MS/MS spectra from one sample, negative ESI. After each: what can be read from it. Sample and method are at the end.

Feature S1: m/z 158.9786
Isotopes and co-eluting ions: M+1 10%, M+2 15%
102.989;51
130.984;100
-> Reads as magnesium adduct ion (MgC3H3O6-). Confidence 0.86. It comes off at 1482 s. Collision energy 37.

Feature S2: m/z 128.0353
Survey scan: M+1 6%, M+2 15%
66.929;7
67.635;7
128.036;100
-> Tentative composition C5H6NO3-. Another ion of the same compound would help confirm this. It comes off at 1482 s. Collision energy 37.

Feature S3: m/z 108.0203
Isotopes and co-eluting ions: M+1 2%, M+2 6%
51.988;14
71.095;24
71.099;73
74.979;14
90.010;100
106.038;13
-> Tentative composition C4H2N3O-. Much of the strong signal is not assigned to this ion. It comes off at 1483 s. Collision energy 37.

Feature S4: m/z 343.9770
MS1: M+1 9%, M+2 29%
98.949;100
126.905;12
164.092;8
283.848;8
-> Likely inorganic or metal-containing ion. Confidence 0.65. It comes off at 1483 s. Collision energy 37.

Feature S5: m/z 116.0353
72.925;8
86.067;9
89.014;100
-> Tentative composition C4H6NO3-. It comes off at 1484 s. Collision energy 37.

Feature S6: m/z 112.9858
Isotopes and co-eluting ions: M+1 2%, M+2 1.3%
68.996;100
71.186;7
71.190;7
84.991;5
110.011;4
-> [M-H]- of C2HF3O2; best candidate, uncertain: Trifluoroacetic acid, O=C(O)C(F)(F)F. Confidence 0.60. It comes off at 1485 s. Collision energy 37.
Structure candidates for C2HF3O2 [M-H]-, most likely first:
  Trifluoroacetic acid, O=C(O)C(F)(F)F: 60%
  2,2-difluoro-2-hydroxyacetyl fluoride, O=C(F)C(O)(F)F: 12%
  fluoro 2,2-difluoroacetate, O=C(OF)C(F)F: 3%
  none of these: 25%
Annotated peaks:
  84.991: CF3O-
  68.996: CF3-

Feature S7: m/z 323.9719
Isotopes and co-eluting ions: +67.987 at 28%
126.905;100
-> Likely inorganic or metal-containing ion. Confidence 0.65. It comes off at 1485 s. Collision energy 37.

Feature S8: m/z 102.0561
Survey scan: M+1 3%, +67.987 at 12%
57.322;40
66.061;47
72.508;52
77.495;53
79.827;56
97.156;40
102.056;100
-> Tentative composition C4H8NO2-. May be an in-source fragment. Much of the strong signal is not assigned to this ion. It comes off at 1488 s. Collision energy 37.

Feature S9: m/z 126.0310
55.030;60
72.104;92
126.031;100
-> Tentative composition C4H4N3O2-. This scan alone may not settle the call. It comes off at 1489 s. Collision energy 37.

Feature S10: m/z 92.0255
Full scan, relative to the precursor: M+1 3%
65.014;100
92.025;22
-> Ion C4H2N3-, likely [M-H]- of C4H3N3; structure open. Likely class: Organonitrogen compounds. Confidence 0.99. It comes off at 1489 s. Collision energy 37.
Structure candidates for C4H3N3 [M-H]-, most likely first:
  2-(aminomethylidene)propanedinitrile, N#CC(C#N)=CN: 47%
  2-aminobut-2-enedinitrile, N#CC=C(N)C#N: 5%
  1H-pyrazole-4-carbonitrile, N#Cc1cn[nH]c1: 4%
  none of these: 44%
Annotated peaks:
  92.025: C4H2N3- precursor
  65.014: C3HN2-

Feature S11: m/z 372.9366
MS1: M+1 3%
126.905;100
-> Likely inorganic or metal-containing ion. Confidence 0.65. It comes off at 1494 s. Collision energy 37.

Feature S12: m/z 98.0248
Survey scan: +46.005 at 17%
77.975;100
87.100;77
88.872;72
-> The ion is C4H4NO2-. Much of the strong signal is not assigned to this ion. It comes off at 1494 s. Collision energy 37.

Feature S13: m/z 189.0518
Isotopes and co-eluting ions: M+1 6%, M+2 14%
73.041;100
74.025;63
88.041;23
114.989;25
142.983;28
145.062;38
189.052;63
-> Tentatively Glycyl-dl-aspartic acid, NCC(=O)NC(CC(=O)O)C(=O)O or a related isomer (C6H10N2O5, [M-H]-). Confidence 0.50. It comes off at 1496 s. Collision energy 37.
Structure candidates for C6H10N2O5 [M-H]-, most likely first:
  Glycyl-dl-aspartic acid, NCC(=O)NC(CC(=O)O)C(=O)O: 50%
  none of these: 50%
Annotated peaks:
  189.052: C6H9N2O5- precursor
  145.062: C5H9N2O3-
  88.041: C3H6NO2-
  74.025: C2H4NO2-
  73.041: C2H5N2O-

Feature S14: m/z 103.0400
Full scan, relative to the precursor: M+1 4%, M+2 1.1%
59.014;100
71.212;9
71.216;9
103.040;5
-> The ion is C4H7O3-. This scan alone may not settle the call. Confidence 0.98. It comes off at 1496 s. Collision energy 37.
Annotated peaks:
  103.040: C4H7O3- precursor
  59.014: C2H3O2-

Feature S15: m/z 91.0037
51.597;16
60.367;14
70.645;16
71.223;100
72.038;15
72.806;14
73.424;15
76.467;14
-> Tentative composition C2H3O4-. This scan alone may not settle the call. Much of the strong signal is not assigned to this ion. It comes off at 1499 s. Collision energy 37.

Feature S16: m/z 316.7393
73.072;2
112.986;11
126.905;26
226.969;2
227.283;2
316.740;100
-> Likely inorganic or metal-containing ion. Confidence 0.65. It comes off at 1499 s. Collision energy 37.

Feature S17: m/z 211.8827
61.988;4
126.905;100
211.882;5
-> Likely inorganic or metal-containing ion. Confidence 0.65. It comes off at 1504 s. Collision energy 37.

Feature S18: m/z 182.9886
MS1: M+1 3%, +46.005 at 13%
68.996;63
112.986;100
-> The ion is C3HF6O2-. Confidence 0.99. It comes off at 1504 s. Collision energy 37.
Annotated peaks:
  112.986: C2F3O2-
  68.996: CF3-

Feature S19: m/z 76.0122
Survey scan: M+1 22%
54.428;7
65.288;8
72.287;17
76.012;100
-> The ion is C2H3O3-. What was isolated is the M+1 isotope of that ion. It comes off at 1504 s. Collision energy 37.

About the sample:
Source: Mus musculus
MS platform: Thermo Q Exactive Plus Orbitrap
Preparation in this study: Hepatocytes extracted on dry ice with 80:20 methanol:water, dried, reconstituted in acetonitrile:methanol:water; mixed mode HILICpak VT50 2D column, Q Exactive Plus, negative ESI, full MS 65-975 m/z.
Treatment: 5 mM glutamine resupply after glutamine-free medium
Time: 60 min after glutamine
Genotype: GLS2 knockout
Material: primary hepatocytes
This injection: chromatography: Other; HILICpak VT50 2D column (150 mm x 2.0 mm, 5 µm particle size, Shodex, Japan)
Dataset: GLS2KO vs WT mouse hepatocytes
